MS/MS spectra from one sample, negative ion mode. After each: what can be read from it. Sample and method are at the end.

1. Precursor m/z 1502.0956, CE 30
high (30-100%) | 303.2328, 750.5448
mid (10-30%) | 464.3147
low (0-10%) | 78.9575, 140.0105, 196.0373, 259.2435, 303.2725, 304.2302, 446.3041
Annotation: Composition C86H155N2O14P2-; not identified further. Class: Glycerophospholipids. This ion alone may not settle the call. (p = 0.96). Observed at 354 s.
Fragment ions: 303.2328 = C20H31O2-; 259.2435 = C19H31-; 196.0373 = C5H11NO5P-

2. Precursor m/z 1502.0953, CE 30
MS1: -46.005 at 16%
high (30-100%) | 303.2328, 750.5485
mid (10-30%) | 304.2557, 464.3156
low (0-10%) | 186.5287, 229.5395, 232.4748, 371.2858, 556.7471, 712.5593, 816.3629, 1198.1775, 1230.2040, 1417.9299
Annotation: Composition C86H155N2O14P2-; not identified further. Class: Glycerophospholipids. This ion alone may not settle the call. (p = 0.91). Observed at 356 s.
Fragment ions: 303.2328 = C20H31O2-

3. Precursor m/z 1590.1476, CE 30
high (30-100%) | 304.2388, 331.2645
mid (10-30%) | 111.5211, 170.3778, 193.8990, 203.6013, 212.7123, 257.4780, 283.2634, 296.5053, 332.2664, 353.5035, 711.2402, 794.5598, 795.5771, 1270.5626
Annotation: Composition C90H163N2O16P2-; not identified further. This ion alone may not settle the call. Observed at 361 s.

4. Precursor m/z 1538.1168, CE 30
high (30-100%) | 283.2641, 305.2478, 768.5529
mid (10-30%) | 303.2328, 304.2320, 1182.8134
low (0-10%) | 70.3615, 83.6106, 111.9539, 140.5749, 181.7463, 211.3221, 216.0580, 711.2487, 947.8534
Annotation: Tentative composition C86H159N2O16P2-. This ion alone may not settle the call. (p = 0.87). Observed at 362 s.
Fragment ions: 305.2478 = C20H33O2-; 303.2328 = C20H31O2-; 283.2641 = C18H35O2-

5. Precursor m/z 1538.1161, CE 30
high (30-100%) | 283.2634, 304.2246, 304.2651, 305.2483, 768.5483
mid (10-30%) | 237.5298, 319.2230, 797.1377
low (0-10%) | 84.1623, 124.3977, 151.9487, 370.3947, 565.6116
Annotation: Probably PE 38:3, C43H80NO8P, as [2M-H]-. This ion alone may not settle the call. (p = 0.87). Observed at 364 s.
Fragment ions: 319.2230 = C15H31N2O5-; 305.2483 = C20H33O2-; 304.2651 = C20H34NO-; 283.2634 = C18H35O2-

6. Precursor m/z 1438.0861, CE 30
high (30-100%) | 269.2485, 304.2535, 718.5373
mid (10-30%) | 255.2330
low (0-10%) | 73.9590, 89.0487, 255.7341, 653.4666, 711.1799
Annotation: Probably PE 34:0, C39H78NO8P, as [2M-H]-. This ion alone may not settle the call. (p = 0.77). Observed at 367 s.
Fragment ions: 269.2485 = C17H33O2-; 255.2330 = C16H31O2-

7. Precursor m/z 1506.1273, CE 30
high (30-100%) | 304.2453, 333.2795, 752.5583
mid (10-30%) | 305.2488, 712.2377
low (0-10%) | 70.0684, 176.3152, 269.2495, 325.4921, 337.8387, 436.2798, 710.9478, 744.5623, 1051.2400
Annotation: Composition C86H159N2O14P2-; not identified further. This ion alone may not settle the call. (p = 0.93). Observed at 369 s.
Fragment ions: 333.2795 = C22H37O2-; 305.2488 = C20H33O2-; 269.2495 = C17H33O2-

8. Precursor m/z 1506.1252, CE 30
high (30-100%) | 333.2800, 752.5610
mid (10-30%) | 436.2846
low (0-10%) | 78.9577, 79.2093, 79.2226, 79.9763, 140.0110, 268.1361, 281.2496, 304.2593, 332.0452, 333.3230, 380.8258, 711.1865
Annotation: Probably PE O-38:4, C43H80NO7P, as [2M-H]-. This ion alone may not settle the call. (p = 0.89). Observed at 371 s.
Fragment ions: 333.2800 = C22H37O2-

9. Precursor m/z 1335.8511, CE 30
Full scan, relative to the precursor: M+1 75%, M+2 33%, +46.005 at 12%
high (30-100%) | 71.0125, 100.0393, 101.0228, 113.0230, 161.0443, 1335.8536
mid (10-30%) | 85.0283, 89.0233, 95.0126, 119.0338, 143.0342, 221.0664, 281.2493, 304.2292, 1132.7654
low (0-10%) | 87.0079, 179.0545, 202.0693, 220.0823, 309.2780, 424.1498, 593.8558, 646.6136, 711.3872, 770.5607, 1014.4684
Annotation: Tentative composition C68H123N2O23-. Observed at 371 s.

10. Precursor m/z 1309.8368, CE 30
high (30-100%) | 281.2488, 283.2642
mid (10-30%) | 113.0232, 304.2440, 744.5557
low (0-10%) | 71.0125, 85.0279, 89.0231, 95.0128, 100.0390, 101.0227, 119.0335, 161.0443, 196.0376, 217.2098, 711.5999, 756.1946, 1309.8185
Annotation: Tentative composition C66H121N2O23-. (p = 0.60) The spectrum may be mixed. Observed at 372 s.
Fragment ions: 283.2642 = C18H35O2-

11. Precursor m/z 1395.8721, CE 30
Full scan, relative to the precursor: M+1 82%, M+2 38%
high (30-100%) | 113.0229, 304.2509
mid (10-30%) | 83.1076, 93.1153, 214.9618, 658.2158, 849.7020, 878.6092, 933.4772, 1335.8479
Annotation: Tentative composition C70H127N2O25-. This ion alone may not settle the call. (p = 0.70). Observed at 372 s.
Fragment ions: 1335.8479 = C68H123N2O23-; 304.2509 = C19H32N2O-•

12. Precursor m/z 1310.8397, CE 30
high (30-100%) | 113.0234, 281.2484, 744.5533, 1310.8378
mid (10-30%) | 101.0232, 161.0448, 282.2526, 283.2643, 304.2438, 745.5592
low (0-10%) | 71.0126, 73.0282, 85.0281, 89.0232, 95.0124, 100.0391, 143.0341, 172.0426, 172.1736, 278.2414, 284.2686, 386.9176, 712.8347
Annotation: Tentative composition C66H121N2O23-. The selected precursor is its M+1 isotope peak. (p = 0.73) The spectrum may be mixed. Observed at 372 s.

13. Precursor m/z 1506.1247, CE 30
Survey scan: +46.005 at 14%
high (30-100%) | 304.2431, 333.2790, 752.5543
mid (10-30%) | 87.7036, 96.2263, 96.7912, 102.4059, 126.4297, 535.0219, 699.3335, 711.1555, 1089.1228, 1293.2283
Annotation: Tentative composition C86H159N2O14P2-. This ion alone may not settle the call. Observed at 373 s.

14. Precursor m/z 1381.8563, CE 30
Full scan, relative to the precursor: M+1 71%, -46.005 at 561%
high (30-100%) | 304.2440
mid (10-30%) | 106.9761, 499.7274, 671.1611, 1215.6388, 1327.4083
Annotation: Tentative composition C69H125N2O25-. This ion alone may not settle the call. Much of the strong signal is not assigned to this ion. Observed at 374 s.

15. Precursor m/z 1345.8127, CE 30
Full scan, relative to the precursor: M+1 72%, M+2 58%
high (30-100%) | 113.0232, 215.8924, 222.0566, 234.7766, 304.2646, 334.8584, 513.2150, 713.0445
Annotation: Tentative composition C66H122ClN2O23-. This ion alone may not settle the call. Observed at 375 s.

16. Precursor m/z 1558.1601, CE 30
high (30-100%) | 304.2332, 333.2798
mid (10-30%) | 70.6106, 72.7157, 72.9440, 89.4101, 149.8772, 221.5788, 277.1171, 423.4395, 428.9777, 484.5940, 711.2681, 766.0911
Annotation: Tentative composition C90H163N2O14P2-. This ion alone may not settle the call. Much of the strong signal is not assigned to this ion. Observed at 375 s.

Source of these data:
Organism: Homo sapiens
MS platform: Thermo Q Exactive HF hybrid Orbitrap
Study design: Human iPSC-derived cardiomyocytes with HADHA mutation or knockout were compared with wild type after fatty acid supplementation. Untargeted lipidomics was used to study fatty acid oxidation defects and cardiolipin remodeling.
Genotype: HADHA mutant
Material: iPSC-derived cardiomyocytes
Treatment: fatty acid supplementation
Method: reversed phase C18, negative mode
Mass range: highmz
Time: 12 days
Title: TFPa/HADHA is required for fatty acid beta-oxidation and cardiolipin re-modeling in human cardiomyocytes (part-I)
